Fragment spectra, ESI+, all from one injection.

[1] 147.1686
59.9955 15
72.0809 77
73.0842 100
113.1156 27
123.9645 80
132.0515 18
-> The ion is C7H20N3+. What was isolated is the M+1 isotope of that ion. The spectrum may be mixed. Eluted at 6.7 min. Collision energy 30.

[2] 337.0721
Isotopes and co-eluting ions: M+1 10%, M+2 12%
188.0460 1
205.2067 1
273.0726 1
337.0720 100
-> The ion is C11H22KO7S+. This ion alone may not settle the call. Eluted at 6.8 min. Collision energy 30.

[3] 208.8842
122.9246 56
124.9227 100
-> Likely inorganic or metal-containing ion. Eluted at 6.8 min. Collision energy 30.

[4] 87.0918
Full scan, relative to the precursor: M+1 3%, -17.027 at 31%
53.0390 10
58.0654 5 C3H8N+
70.0287 5
70.0652 100 C4H8N+
87.0917 17 C4H11N2+ precursor
-> Ion formula probably C4H11N2+. This spectrum alone may not be enough to confirm it. Eluted at 6.6 min. Collision energy 30.
Candidates for C4H10N2 [M+H]+, with the chance of each: 2-methylprop-1-ene-1,1-diamine, CC(C)=C(N)N (8%); 1-imino-2-methylpropan-2-amine, CC(C)(N)C=N (3%); but-3-ene-1,1-diamine, C=CCC(N)N (3%); 2-(methylideneamino)propan-2-amine, C=NC(C)(C)N (3%); none of these (83%)

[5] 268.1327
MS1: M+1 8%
59.0607 100 C2H7N2+
213.1414 4
-> Ion formula probably C9H22N3O4S+. This ion alone may not settle the call. Eluted at 6.7 min. Collision energy 30.

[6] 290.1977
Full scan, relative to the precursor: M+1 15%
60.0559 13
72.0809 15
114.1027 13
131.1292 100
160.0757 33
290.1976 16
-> Formula candidates: C15H24N5O+ (score 0.88, explains 96%). If right, neutral C15H23N5O, [M+H]+. Assuming C15H24N5O+: assigned ions: 160.0757 C10H10NO+, 131.1292 C5H15N4+, 114.1027 C5H12N3+, 72.0809 C4H10N+. Eluted at 6.7 min. Collision energy 30.

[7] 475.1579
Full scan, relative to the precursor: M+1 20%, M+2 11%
64.0185 1
88.8652 1
431.1687 9 C21H28NaO8+
475.1577 100 C22H28NaO10+ precursor
-> Ion formula probably C22H28NaO10+. Eluted at 6.7 min. Collision energy 30.

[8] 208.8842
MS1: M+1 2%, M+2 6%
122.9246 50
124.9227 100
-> Likely inorganic or metal-containing ion. This scan alone may not settle the call. Eluted at 6.8 min. Collision energy 30.

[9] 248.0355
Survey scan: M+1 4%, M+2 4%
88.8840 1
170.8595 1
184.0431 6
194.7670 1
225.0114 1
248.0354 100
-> The ion is C7H15KNO4S+. This ion alone may not settle the call. Eluted at 6.7 min. Collision energy 30.

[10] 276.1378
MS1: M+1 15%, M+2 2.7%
84.0445 20 C4H6NO+
101.0711 4 C4H9N2O+
103.0577 9 C5H11S+
130.0499 55 C5H8NO3+
131.0526 80 C6H11OS+
147.0765 6 C5H11N2O3+
147.0952 3 C6H15N2S+
148.0791 6 C6H14NOS+
259.1113 27 C11H19N2O3S+
276.1378 100 C11H22N3O3S+ precursor
-> Ion formula probably C11H22N3O3S+. Eluted at 6.7 min. Collision energy 30.

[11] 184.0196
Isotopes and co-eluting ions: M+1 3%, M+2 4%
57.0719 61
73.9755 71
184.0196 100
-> The ion is C6H11KNOS+. This ion alone may not settle the call. Eluted at 6.8 min. Collision energy 30.

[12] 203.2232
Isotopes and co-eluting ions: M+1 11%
58.0654 4 C3H8N+
72.0809 6 C4H10N+
84.0808 4 C5H10N+
112.1121 62
129.1386 100 C7H17N2+
203.2232 27 C10H27N4+ precursor
-> C10H27N4+; most likely C10H26N4 as [M+H]+. No structure assigned. Eluted at 6.7 min. Collision energy 30.
Candidates for C10H26N4 [M+H]+, with the chance of each: Spermine, NCCCNCCCCNCCCN (30%); none of these (70%)

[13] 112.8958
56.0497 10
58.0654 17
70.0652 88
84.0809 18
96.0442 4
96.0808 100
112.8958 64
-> No annotation. The spectrum may be mixed. Eluted at 6.7 min. Collision energy 30.

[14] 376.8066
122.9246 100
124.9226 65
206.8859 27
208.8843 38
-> Likely inorganic or metal-containing ion. Eluted at 6.8 min. Collision energy 30.

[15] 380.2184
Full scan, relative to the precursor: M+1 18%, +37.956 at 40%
72.0809 40 C4H10N+
136.0758 100 C8H10NO+
137.0597 4
235.1443 65 C13H19N2O2+
263.1392 24 C14H19N2O3+
281.1495 19 C14H21N2O4+
-> [M+H]+ of C19H29N3O5; a weak lead is Val-tyr-val, CC(C)C(N)C(=O)NC(Cc1ccc(O)cc1)C(=O)NC(C(=O)O)C(C)C or something close to it. Eluted at 6.8 min. Collision energy 30.
Candidates for C19H29N3O5 [M+H]+, with the chance of each: Val-tyr-val, CC(C)C(N)C(=O)NC(Cc1ccc(O)cc1)C(=O)NC(C(=O)O)C(C)C (60%); Tyr-Val-Val, CC(C)C(NC(=O)C(NC(=O)C(N)Cc1ccc(O)cc1)C(C)C)C(=O)O (3%); none of these (37%)

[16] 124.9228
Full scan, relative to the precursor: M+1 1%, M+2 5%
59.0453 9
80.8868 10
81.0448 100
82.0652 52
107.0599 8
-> No annotation. Eluted at 6.8 min. Collision energy 30.

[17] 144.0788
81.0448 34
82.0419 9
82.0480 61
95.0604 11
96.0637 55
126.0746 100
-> Low-mass fragments fit 81.0448 C4H5N2+. The spectrum may be mixed. Eluted at 6.7 min. Collision energy 30.

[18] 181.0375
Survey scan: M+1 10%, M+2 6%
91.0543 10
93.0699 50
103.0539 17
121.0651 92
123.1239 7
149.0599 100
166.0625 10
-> The ion is C6H10KN2O2+. This ion alone may not settle the call. Much of the strong signal is not assigned to this ion. Eluted at 6.7 min. Collision energy 30.

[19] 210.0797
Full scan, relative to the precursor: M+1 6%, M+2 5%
70.0651 1 C4H8N+
88.0758 3 C4H10NO+
123.0111 3 C3H7O3S+
210.0795 100 C7H16NO4S+ precursor
-> Tentatively 3[N-Morpholino]propane sulfonic acid, O=S(=O)(O)CCCN1CCOCC1 (C7H15NO4S, [M+H]+). Eluted at 6.7 min. Collision energy 30.
Candidates for C7H15NO4S [M+H]+, with the chance of each: 3[N-Morpholino]propane sulfonic acid, O=S(=O)(O)CCCN1CCOCC1 (68%); none of these (32%)

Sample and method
Species: Arabidopsis thaliana
Acquired on: Thermo Q Exactive HF hybrid Orbitrap
This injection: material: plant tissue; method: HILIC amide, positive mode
Study: Arabidopsis Nit1 knockout metabolomics
